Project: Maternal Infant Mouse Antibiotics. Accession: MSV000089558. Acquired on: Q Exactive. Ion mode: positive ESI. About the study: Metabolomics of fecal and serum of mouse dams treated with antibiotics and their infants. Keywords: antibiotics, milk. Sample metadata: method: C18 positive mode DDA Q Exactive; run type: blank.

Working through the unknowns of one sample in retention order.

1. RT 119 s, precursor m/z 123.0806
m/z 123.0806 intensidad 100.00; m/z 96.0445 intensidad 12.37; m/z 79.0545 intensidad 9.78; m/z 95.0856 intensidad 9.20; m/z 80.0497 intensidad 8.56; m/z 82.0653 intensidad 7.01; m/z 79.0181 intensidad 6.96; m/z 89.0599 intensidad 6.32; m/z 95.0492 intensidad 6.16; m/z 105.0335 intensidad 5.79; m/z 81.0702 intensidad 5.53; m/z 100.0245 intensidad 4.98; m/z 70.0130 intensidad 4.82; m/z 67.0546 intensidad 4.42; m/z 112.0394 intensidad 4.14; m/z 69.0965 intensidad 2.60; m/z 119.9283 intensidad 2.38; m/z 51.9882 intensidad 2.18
Mass differences fit CO to 95.0856, C2H4 to 95.0492, C2H2O to 81.0702. Likely formula C8H10O ([M+H]+, ion C8H11O+).

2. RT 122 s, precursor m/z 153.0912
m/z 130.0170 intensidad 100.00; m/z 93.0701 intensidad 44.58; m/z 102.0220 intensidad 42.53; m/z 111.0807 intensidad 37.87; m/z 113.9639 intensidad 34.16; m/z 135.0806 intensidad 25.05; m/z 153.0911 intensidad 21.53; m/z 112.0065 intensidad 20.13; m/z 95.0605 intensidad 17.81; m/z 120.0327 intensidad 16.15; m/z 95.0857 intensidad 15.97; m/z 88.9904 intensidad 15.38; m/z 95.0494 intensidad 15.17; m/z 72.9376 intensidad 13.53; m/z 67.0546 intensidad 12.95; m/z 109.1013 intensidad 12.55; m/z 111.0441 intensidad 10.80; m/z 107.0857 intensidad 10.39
Mass differences fit H2O to 135.0806, C2H2O to 111.0807, CO2 to 109.1013, C2H4O2 to 93.0701. Likely formula C9H12O2 ([M+H]+, ion C9H13O2+). Some main peaks are unassigned, so the spectrum may be mixed.

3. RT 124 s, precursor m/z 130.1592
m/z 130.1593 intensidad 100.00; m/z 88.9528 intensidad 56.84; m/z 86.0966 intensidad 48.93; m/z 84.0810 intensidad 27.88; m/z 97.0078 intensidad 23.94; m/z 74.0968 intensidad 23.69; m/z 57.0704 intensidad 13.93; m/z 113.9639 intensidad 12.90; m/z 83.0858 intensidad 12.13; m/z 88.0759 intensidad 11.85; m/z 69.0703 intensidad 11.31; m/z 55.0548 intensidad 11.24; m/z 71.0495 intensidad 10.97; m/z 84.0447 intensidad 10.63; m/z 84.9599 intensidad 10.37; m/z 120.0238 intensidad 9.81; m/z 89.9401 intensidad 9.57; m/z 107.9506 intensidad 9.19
Mass differences fit C4H8 to 74.0968. Ion formula probably C8H20N+. A better scan would help confirm this.

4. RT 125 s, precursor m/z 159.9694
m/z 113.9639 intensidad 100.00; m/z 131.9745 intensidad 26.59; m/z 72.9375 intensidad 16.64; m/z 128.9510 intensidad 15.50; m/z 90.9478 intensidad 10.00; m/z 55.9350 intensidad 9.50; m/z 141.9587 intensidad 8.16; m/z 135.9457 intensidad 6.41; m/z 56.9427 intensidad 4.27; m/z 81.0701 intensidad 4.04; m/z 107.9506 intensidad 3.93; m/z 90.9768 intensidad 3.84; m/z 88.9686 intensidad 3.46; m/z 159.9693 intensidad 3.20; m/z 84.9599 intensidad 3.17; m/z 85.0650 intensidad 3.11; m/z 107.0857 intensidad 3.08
Likely inorganic or metal-containing ion. (p = 0.80)

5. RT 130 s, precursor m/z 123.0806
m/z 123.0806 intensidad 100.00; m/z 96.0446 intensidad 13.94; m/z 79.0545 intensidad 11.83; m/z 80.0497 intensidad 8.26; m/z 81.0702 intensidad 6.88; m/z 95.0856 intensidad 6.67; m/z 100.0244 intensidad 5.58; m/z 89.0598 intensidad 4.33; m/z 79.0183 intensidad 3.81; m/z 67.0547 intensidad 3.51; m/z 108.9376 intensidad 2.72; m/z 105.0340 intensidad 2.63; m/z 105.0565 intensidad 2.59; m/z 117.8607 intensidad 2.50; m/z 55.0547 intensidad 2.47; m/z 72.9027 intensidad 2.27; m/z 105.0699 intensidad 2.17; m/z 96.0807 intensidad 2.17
Mass differences fit H2O to 105.0699, CO to 95.0856, C2H2O to 81.0702. The ion is C8H11O+. May be an in-source fragment.

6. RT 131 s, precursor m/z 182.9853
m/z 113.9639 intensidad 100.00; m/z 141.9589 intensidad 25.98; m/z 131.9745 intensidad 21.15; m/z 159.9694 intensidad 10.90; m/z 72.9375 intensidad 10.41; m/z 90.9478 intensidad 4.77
Likely inorganic or metal-containing ion. (p = 0.80)

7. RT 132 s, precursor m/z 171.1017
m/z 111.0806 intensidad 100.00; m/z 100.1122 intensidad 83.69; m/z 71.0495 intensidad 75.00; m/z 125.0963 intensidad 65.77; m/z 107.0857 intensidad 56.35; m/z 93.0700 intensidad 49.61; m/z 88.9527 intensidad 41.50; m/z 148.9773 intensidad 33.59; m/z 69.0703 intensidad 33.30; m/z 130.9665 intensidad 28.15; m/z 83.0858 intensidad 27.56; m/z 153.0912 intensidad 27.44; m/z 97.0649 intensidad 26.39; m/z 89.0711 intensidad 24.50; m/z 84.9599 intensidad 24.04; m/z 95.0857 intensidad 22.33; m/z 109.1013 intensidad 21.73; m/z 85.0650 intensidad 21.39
Mass differences fit H2O to 153.0912, CH2O2 to 125.0963, C2H4O2 to 111.0806, CH2O2 + H2O to 107.0857. Likely formula C9H14O3 ([M+H]+, ion C9H15O3+). (p = 0.89)

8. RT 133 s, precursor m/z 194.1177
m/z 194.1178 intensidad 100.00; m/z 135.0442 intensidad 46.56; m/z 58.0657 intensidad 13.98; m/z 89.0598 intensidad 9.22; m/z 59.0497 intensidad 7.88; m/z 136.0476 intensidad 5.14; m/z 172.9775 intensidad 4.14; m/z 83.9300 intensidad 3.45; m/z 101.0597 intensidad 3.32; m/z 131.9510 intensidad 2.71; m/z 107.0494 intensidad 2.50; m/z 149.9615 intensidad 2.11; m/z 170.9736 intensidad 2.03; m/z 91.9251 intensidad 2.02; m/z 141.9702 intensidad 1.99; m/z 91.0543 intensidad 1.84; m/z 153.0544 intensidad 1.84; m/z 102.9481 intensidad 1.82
Mass differences fit C3H9N to 135.0442. Ion formula probably C11H16NO2+. (p = 0.66).
Possible structures for C11H16NO2 [M]+ (probability): (3-carboxyphenyl)methyl-trimethylazanium, C[N+](C)(C)Cc1cccc(C(=O)O)c1 0.37; (4-carboxyphenyl)methyl-trimethylazanium, C[N+](C)(C)Cc1ccc(C(=O)O)cc1 0.05; not listed 0.58

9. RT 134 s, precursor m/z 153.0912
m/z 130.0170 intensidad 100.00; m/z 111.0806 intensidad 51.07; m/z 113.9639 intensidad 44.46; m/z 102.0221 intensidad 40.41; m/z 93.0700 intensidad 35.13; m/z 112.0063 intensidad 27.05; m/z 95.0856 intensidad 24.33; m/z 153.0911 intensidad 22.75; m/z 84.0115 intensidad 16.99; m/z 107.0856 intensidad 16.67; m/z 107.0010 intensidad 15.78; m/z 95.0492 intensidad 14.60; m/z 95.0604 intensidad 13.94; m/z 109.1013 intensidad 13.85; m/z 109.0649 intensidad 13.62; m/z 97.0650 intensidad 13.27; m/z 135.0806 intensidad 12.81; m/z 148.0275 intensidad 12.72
Mass differences fit C2H2O to 111.0806, CO2 to 109.1013, CH2O2 to 107.0856, C2H4O2 to 93.0700. Likely formula C9H12O2 ([M+H]+, ion C9H13O2+). Some main peaks are unassigned, so the spectrum may be mixed.

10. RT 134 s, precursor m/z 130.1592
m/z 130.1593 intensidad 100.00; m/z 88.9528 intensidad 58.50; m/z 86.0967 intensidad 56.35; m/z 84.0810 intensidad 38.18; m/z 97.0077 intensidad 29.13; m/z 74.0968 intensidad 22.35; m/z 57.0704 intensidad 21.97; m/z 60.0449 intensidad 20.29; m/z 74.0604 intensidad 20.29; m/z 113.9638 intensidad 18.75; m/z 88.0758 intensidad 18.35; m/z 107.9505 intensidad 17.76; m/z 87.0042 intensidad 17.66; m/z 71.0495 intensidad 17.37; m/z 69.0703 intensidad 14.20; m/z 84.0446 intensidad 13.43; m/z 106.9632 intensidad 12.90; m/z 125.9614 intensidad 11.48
Mass differences fit C4H8 to 74.0968. Ion formula probably C8H20N+. A better scan would help confirm this. Some main peaks are unassigned, so the spectrum may be mixed.

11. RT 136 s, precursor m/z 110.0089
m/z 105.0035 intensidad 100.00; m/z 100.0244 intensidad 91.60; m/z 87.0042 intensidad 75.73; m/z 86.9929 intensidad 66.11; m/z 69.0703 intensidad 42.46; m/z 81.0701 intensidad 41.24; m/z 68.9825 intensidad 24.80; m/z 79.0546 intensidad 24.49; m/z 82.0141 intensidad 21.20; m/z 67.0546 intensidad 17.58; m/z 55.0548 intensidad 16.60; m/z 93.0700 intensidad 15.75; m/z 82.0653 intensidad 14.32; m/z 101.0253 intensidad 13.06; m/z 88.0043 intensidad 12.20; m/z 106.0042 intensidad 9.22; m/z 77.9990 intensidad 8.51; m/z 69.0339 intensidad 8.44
Probably not a sample metabolite as such: magnesium adduct ion, MgC3H4NO2+. (p = 0.96)

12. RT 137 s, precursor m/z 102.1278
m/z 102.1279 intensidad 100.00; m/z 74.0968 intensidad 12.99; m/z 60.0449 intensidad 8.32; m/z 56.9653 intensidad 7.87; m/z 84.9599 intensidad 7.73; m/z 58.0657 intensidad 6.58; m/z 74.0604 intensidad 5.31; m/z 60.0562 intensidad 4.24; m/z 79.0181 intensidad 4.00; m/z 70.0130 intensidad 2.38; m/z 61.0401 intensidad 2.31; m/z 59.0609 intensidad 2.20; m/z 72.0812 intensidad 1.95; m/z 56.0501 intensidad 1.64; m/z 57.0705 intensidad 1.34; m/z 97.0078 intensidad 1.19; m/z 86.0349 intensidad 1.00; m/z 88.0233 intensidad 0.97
Mass differences fit C2H4 to 74.0968, C2H7N to 57.0705. Likely formula C6H15N ([M+H]+, ion C6H16N+).

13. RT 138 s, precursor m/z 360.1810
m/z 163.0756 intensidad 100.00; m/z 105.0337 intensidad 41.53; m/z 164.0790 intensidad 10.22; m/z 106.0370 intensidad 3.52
Tentatively Di(propylene glycol) dibenzoate, CC(COCC(C)OC(=O)c1ccccc1)OC(=O)c1ccccc1 (C20H22O5, [M+NH4]+). Class: Benzene and substituted derivatives. (p = 0.63).
Possible structures for C20H22O5 [M+NH4]+ (probability): Di(propylene glycol) dibenzoate, CC(COCC(C)OC(=O)c1ccccc1)OC(=O)c1ccccc1 0.63; 2-(2-benzoyloxypropoxy)propyl benzoate, CC(COC(=O)c1ccccc1)OCC(C)OC(=O)c1ccccc1 0.14; 2-(1-benzoyloxypropan-2-yloxy)propyl benzoate, CC(COC(=O)c1ccccc1)OC(C)COC(=O)c1ccccc1 0.06; 3-(3-benzoyloxypropoxy)propyl benzoate, O=C(OCCCOCCCOC(=O)c1ccccc1)c1ccccc1 0.04; not listed 0.13

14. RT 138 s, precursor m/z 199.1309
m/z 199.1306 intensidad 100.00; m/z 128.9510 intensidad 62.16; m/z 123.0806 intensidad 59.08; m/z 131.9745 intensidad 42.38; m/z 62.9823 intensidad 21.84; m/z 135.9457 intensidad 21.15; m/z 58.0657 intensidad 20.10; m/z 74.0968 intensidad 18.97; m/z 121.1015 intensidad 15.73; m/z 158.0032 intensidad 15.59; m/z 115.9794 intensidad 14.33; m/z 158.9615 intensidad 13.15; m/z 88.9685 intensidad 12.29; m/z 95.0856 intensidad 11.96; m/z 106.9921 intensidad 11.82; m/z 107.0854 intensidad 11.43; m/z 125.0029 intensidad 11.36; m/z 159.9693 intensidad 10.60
Low-mass fragments fit 123.0806 C8H11O+, 107.0854 C8H11+, 74.0968 C4H12N+. Formula: undetermined. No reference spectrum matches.

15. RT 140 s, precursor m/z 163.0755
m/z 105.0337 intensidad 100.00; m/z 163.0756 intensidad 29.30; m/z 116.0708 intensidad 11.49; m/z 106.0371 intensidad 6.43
Likely Benzoylacetone, CC(=O)CC(=O)c1ccccc1 (C10H10O2, [M+H]+). A better scan would help confirm this. (p = 0.73).
Possible structures for C10H10O2 [M+H]+ (probability): Benzoylacetone, CC(=O)CC(=O)c1ccccc1 0.73; not listed 0.27
